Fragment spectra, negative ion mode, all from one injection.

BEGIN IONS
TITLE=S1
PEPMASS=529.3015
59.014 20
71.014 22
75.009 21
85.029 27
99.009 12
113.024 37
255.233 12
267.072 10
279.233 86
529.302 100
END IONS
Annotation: Ion formula C27H45O10-; adduct and structure open. Class: Fatty Acyls. CE 27.5.
Annotated peaks: 529.302: precursor; 267.072: C9H15O9-; 113.024: C5H5O3-; 99.009: C4H3O3-; 85.029: C4H5O2-; 75.009: C2H3O3-; 71.014: C3H3O2-; 59.014: C2H3O2-

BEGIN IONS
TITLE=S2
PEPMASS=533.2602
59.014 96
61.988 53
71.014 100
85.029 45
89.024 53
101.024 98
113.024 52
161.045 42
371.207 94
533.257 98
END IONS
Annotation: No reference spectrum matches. No formula scored well. Neutral losses: C6H10O5 to 371.207. Small ions: 113.024 C5H5O3-, 101.024 C4H5O3-, 89.024 C3H5O3-, 85.029 C4H5O2-, 71.014 C3H3O2-, 59.014 C2H3O2-. CE 27.5.

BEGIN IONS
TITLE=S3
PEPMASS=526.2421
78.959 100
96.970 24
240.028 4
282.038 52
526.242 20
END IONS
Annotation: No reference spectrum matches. Formula candidates: C22H41NO11P-, score 0.81. Top candidate: [M-H]- of C22H42NO11P. Under C22H41NO11P-: peaks explained: 282.038 C8H13NO8P-, 240.028 C6H11NO7P-, 96.970 H2O4P-, 78.959 O3P-. CE 27.5.

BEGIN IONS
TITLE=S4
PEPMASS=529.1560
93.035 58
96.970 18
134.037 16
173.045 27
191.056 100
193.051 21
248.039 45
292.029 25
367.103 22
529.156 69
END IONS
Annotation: [M-H]- of C23H30O14; a weak lead is COc1cc(C=CC(=O)OC2CC(O)(C(=O)O)CC(O)C2O)ccc1OC1OC(CO)C(O)C(O)C1O or something close to it. CE 27.5.
Candidates for C23H30O14 [M-H]-, with the chance of each: 0.19 COc1cc(C=CC(=O)OC2CC(O)(C(=O)O)CC(O)C2O)ccc1OC1OC(CO)C(O)C(O)C1O; 0.81 not listed
Annotated peaks: 529.156: precursor; 193.051: C10H9O4-; 191.056: C7H11O6-; 173.045: C7H9O5-; 134.037: C8H6O2-•; 93.035: C6H5O-

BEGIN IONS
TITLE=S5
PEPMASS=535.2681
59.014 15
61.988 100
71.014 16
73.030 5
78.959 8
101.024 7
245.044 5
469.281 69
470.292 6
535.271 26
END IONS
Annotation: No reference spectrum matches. No formula scored well. Small ions: 73.030 C3H5O2-, 71.014 C3H3O2-, 59.014 C2H3O2-. CE 27.5.

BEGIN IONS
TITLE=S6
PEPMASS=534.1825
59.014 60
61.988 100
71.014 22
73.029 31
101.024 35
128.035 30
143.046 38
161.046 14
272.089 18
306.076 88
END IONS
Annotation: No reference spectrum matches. Formula candidates: C27H28N5O5S-, score 0.08. Small ions: 143.046 C5H7N2O3-, 128.035 C5H6NO3-, 101.024 C4H5O3-, 73.029 C3H5O2-, 71.014 C3H3O2-, 59.014 C2H3O2-. CE 27.5.

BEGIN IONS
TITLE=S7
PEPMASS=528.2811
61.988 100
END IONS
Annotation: Best ion formula, uncertain: C26H42NO10-. CE 27.5.

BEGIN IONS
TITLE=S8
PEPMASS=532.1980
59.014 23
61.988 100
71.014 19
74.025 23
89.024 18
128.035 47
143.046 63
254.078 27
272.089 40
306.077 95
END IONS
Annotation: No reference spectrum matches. No formula scored well. Small ions: 143.046 C5H7N2O3-, 128.035 C5H6NO3-, 89.024 C3H5O3-, 74.025 C2H4NO2-, 71.014 C3H3O2-, 59.014 C2H3O2-. CE 27.5.

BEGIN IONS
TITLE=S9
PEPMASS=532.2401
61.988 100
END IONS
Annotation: Best ion formula, uncertain: C24H38NO12-. CE 27.5.

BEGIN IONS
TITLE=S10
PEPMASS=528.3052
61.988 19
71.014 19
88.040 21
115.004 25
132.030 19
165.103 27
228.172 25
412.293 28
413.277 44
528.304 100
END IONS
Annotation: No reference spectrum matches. No formula scored well. Small ions: 115.004 C4H3O4-, 88.040 C3H6NO2-, 71.014 C3H3O2-. CE 27.5.

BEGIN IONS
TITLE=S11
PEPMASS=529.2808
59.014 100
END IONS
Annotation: Ion C30H41O8-, likely [M-H]- of C30H42O8; structure open. CE 27.5.
Candidates for C30H42O8 [M-H]-, with the chance of each: 0.36 Proscillaridin, CC1OC(OC2C=C3CCC4C(CCC5(C)C(c6ccc(=O)oc6)CCC45O)C3(C)CC2)C(O)C(O)C1O; 0.64 not listed
Annotated peaks: 59.014: C2H3O2-

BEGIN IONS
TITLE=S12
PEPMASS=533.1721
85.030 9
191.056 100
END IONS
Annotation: Best ion formula, uncertain: C19H33O17-. CE 27.5.
Annotated peaks: 191.056: C7H11O6-; 85.030: C4H5O2-

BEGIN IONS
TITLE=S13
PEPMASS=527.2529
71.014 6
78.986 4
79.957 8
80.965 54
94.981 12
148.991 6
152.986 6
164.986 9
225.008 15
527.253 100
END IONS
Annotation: A weak lead: SQMG 14:0, C23H44O11S, [M-H]-. CE 27.5.
Annotated peaks: 527.253: precursor; 225.008: C6H9O7S-; 164.986: C4H5O5S-; 152.986: C3H5O5S-; 148.991: C4H5O4S-; 94.981: CH3O3S-; 80.965: HO3S-; 78.986: CH3O2S-; 71.014: C3H3O2-

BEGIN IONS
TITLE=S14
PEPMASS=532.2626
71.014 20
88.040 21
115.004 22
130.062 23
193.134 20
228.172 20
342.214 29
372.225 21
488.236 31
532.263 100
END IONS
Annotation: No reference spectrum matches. No formula scored well. Small ions: 115.004 C4H3O4-, 88.040 C3H6NO2-, 71.014 C3H3O2-. CE 27.5.

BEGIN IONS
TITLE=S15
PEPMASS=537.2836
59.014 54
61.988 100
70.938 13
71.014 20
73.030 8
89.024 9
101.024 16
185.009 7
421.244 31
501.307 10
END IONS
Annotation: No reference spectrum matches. No formula scored well. Small ions: 101.024 C4H5O3-, 89.024 C3H5O3-, 73.030 C3H5O2-, 71.014 C3H3O2-, 59.014 C2H3O2-. CE 27.5.

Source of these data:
Species named by the depositors: Lycium chinense
MS platform: Q Exactive
Title: Reference metabolome of Lycium chinense, several tissues, redundant spectra removed
